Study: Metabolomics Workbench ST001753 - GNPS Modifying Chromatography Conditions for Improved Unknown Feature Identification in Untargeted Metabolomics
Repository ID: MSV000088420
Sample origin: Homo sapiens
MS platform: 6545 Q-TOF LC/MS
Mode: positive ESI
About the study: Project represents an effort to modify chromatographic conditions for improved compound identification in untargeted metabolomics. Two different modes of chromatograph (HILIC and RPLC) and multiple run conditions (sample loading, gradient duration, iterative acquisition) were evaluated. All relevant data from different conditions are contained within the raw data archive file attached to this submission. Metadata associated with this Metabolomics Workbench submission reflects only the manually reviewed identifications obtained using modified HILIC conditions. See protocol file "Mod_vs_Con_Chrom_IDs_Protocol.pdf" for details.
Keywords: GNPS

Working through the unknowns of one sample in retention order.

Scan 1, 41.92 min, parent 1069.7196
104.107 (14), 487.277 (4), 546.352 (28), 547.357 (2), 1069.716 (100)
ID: Ion formula C52H108N2NaO14P2+; adduct and structure open.

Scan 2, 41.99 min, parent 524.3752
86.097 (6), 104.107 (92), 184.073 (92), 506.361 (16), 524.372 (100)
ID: Tentative formulas, best first: C33H50NO4+ (82% of fragment height). The first would be C33H49NO4 as [M+H]+. Under C33H50NO4+: peaks explained: 506.361 C33H48NO3+, 104.107 C5H14NO+, 86.097 C5H12N+.

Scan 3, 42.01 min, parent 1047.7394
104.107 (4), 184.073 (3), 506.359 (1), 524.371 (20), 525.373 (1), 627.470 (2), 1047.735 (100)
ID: Ion formula C52H109N2O14P2+; adduct and structure open.

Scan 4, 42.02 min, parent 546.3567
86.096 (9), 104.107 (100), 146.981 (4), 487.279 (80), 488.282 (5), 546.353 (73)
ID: A weak lead: LPC 18:0, C26H54NO7P, [M+Na]+. Confidence 0.62.
Peaks:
  546.353 C26H54NNaO7P+ precursor
  487.279 C23H45NaO7P+ (C3H9N lost)
  146.981 C2H5NaO4P+
  104.107 C5H14NO+
  86.096 C5H12N+

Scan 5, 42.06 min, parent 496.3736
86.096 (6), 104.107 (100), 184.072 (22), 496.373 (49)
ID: Probably LPC O-17:0, C25H54NO6P, as [M+H]+. Confidence 0.80.
Peaks:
  496.373 C25H55NO6P+ precursor
  184.072 C5H15NO4P+
  104.107 C5H14NO+
  86.096 C5H12N+

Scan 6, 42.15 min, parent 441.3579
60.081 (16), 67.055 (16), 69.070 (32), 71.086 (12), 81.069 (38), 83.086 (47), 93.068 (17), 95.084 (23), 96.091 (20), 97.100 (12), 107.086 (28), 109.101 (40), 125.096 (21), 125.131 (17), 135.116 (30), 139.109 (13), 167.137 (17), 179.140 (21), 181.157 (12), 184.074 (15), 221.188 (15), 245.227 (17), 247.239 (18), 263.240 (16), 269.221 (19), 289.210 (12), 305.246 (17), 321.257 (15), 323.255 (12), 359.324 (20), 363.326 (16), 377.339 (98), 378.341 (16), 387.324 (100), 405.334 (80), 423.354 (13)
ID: Best ion formula, uncertain: C26H49O5+. Confidence 0.73.
Peaks:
  405.334 C26H45O3+ (2 H2O lost)
  387.324 C26H43O2+ (3 H2O lost)
  377.339 C25H45O2+ (CH2O2 + H2O lost)
  363.326 C24H43O2+ (C2H6O3 lost)
  135.116 C10H15+
  125.131 C9H17+
  125.096 C8H13O+
  109.101 C8H13+
  107.086 C8H11+
  97.100 C7H13+
  83.086 C6H11+
  81.069 C6H9+
  71.086 C5H11+
  69.070 C5H9+

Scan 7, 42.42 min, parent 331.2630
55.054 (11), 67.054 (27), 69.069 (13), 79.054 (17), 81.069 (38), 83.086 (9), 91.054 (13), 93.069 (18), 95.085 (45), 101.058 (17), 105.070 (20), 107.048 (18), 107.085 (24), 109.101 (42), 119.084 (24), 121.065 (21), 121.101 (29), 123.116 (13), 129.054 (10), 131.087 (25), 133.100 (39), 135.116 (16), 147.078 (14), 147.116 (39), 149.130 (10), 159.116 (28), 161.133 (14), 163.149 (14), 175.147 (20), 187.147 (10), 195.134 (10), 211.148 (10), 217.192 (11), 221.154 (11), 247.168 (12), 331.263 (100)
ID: A weak lead: FA 22:4;O, C22H36O3, [M+H-H2O]+. Confidence 0.81.
Peaks:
  331.263 C22H35O2+ precursor
  247.168 C16H23O2+ (C6H12 lost)
  221.154 C14H21O2+
  187.147 C14H19+
  175.147 C13H19+
  161.133 C12H17+
  159.116 C12H15+
  147.116 C11H15+
  133.100 C10H13+
  123.116 C9H15+
  121.101 C9H13+
  121.065 C8H9O+
  109.101 C8H13+
  107.085 C8H11+
  105.070 C8H9+
  95.085 C7H11+
  93.069 C7H9+
  91.054 C7H7+
  83.086 C6H11+
  81.069 C6H9+
  79.054 C6H7+
  69.069 C5H9+
  67.054 C5H7+
  55.054 C4H7+

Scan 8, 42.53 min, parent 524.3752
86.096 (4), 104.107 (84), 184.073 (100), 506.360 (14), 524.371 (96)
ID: Small ions: 104.107 C5H14NO+. Often a marker: 104.107 (choline); isomers are possible. Tentative formulas, best first: C33H50NO4+ (84% of fragment height).

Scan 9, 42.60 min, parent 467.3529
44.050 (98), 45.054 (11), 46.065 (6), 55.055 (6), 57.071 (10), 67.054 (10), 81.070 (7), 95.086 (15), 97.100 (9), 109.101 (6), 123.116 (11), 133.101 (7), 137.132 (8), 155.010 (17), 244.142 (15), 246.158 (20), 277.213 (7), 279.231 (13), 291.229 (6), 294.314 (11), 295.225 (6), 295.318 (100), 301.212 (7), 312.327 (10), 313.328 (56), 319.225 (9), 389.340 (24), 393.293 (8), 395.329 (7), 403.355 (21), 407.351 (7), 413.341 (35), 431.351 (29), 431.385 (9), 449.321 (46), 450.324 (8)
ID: Small ions: 137.132 C10H17+, 133.101 C10H13+, 123.116 C9H15+, 109.101 C8H13+, 97.100 C7H13+, 95.086 C7H11+, 81.070 C6H9+, 67.054 C5H7+, 46.065 C2H8N+, 44.050 C2H6N+.

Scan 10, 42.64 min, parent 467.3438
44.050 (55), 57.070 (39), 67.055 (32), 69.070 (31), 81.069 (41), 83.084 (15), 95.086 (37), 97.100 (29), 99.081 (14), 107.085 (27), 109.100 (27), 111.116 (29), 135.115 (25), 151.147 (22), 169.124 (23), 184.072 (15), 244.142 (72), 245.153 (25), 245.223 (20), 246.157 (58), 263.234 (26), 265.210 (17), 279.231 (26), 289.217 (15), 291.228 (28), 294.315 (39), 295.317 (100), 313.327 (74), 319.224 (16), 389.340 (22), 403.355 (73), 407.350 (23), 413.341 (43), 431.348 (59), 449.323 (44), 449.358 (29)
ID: Small ions: 111.116 C8H15+, 109.100 C8H13+, 107.085 C8H11+, 99.081 C6H11O+, 97.100 C7H13+, 95.086 C7H11+, 81.069 C6H9+, 69.070 C5H9+, 67.055 C5H7+, 57.070 C4H9+.

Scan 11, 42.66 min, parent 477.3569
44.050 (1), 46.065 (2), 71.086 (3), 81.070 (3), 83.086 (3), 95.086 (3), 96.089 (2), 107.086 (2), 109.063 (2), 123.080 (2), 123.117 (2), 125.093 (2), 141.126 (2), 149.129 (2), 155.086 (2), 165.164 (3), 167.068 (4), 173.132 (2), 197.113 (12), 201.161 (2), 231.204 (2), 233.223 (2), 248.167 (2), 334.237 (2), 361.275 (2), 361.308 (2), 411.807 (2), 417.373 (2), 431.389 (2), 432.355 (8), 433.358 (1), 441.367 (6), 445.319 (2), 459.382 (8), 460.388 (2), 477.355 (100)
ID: Small ions: 173.132 C13H17+, 165.164 C12H21+, 155.086 C12H11+, 123.117 C9H15+, 123.080 C8H11O+, 107.086 C8H11+, 95.086 C7H11+, 83.086 C6H11+, 81.070 C6H9+, 71.086 C5H11+, 46.065 C2H8N+, 44.050 C2H6N+.

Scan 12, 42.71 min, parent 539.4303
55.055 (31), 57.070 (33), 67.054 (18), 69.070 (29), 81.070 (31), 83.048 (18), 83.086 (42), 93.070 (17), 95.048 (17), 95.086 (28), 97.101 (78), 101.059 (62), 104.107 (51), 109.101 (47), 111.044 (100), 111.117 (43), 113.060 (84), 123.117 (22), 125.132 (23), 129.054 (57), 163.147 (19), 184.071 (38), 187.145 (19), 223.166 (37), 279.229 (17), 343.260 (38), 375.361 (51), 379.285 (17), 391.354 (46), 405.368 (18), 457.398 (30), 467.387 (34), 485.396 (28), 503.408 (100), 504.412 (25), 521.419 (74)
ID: Neutral losses: H2O to 521.419, 2 H2O to 503.408, 3 H2O to 485.396. Small ions: 163.147 C12H19+, 125.132 C9H17+, 123.117 C9H15+, 113.060 C6H9O2+, 111.117 C8H15+, 111.044 C6H7O2+, 109.101 C8H13+, 104.107 C5H14NO+, 101.059 C5H9O2+, 97.101 C7H13+, 95.086 C7H11+, 93.070 C7H9+, 81.070 C6H9+, 69.070 C5H9+, 67.054 C5H7+, 57.070 C4H9+, 55.055 C4H7+. Often a marker: 104.107 (choline); isomers are possible.

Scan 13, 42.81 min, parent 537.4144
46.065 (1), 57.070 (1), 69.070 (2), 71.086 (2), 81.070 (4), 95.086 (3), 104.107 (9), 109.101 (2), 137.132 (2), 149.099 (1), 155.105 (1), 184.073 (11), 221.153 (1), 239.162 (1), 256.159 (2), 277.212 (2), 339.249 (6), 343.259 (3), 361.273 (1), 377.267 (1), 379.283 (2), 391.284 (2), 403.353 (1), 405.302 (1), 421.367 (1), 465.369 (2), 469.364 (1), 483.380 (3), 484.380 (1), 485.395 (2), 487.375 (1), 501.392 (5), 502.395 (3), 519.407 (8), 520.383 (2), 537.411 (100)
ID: Neutral losses: 2 H2O to 501.392, 3 H2O to 483.380. Small ions: 137.132 C10H17+, 109.101 C8H13+, 104.107 C5H14NO+, 95.086 C7H11+, 81.070 C6H9+, 71.086 C5H11+, 69.070 C5H9+, 57.070 C4H9+, 46.065 C2H8N+. Often a marker: 104.107 (choline); isomers are possible.

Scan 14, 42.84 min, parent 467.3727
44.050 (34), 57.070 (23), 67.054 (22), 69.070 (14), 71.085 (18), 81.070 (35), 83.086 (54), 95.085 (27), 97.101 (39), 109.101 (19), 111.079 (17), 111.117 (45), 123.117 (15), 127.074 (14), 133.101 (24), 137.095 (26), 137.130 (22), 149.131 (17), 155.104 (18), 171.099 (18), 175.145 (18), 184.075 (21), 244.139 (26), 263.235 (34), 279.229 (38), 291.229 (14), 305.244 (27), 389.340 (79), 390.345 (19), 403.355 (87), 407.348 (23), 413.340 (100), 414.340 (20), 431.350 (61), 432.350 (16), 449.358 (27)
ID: Best ion formula, uncertain: C28H51O5+. Confidence 0.55.
Structure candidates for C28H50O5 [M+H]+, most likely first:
  CC(C)C(C)CCC(C)C1CC(O)C2C3C(O)C(O)C4(O)CC(O)CCC4(C)C3CCC12C, p=8%
  CC(C)C(C)CCC(C)C1CCC2C3CC(O)C4(O)CC(O)CC(O)C4(C)C3C(O)CC12C, p=3%
  other, p=89%
Peaks:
  431.350 C28H47O3+ (2 H2O lost)
  413.340 C28H45O2+ (3 H2O lost)
  403.355 C27H47O2+ (CH2O2 + H2O lost)
  389.340 C26H45O2+ (C2H6O3 lost)
  263.235 C18H31O+
  149.131 C11H17+
  137.095 C9H13O+
  133.101 C10H13+
  127.074 C7H11O2+
  123.117 C9H15+
  111.117 C8H15+
  111.079 C7H11O+
  109.101 C8H13+
  97.101 C7H13+
  95.085 C7H11+
  83.086 C6H11+
  81.070 C6H9+
  71.085 C5H11+
  69.070 C5H9+
  67.054 C5H7+
  57.070 C4H9+

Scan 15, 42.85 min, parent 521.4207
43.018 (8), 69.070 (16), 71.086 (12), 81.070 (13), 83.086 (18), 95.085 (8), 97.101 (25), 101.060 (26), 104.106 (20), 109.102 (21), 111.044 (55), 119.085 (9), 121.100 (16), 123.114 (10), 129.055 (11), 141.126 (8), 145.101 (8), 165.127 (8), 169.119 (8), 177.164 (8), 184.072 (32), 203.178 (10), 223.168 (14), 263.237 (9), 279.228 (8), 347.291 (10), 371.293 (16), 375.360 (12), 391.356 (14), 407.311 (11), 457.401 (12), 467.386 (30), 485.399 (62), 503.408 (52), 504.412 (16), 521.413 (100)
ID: Neutral losses: H2O to 503.408, 2 H2O to 485.399. Small ions: 165.127 C11H17O+, 145.101 C11H13+, 129.055 C6H9O3+, 121.100 C9H13+, 119.085 C9H11+, 111.044 C6H7O2+, 109.102 C8H13+, 104.106 C5H14NO+, 101.060 C5H9O2+, 97.101 C7H13+, 95.085 C7H11+, 83.086 C6H11+, 81.070 C6H9+, 71.086 C5H11+, 69.070 C5H9+, 43.018 C2H3O+. Often a marker: 104.106 (choline); isomers are possible.

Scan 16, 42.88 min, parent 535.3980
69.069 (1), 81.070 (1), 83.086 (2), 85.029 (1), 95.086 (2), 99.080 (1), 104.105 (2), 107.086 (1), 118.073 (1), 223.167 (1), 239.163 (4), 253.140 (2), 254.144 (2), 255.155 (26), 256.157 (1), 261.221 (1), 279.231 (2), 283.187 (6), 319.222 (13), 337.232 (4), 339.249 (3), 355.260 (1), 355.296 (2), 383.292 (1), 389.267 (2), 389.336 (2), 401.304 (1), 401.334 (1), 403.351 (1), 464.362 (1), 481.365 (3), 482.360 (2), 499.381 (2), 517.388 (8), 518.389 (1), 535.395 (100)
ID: Small ions: 95.086 C7H11+, 81.070 C6H9+, 69.069 C5H9+.
